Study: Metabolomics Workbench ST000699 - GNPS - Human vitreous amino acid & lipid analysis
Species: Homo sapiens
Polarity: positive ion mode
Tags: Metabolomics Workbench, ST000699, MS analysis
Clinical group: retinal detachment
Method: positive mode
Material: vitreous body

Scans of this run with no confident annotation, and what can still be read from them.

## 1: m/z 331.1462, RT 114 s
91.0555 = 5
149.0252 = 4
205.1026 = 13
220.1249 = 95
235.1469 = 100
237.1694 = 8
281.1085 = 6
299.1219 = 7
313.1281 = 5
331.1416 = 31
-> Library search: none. Tentative formulas, best first: C18H23N2O2S+ (83% of fragment height).

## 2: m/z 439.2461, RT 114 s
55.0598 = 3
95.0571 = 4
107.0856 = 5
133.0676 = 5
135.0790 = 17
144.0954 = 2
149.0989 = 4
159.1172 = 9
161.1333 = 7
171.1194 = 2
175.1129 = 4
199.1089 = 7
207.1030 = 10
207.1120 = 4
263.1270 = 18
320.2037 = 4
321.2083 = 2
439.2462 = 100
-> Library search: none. No formula scored well. Fragments with one fitting formula: 161.1333 C12H17+, 159.1172 C12H15+.

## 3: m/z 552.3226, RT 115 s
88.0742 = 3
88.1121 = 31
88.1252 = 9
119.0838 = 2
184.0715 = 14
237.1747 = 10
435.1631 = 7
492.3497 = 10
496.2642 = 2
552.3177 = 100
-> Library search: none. No formula scored well. Fragments with one fitting formula: 88.1121 C5H14N+, 88.0742 C4H10NO+.
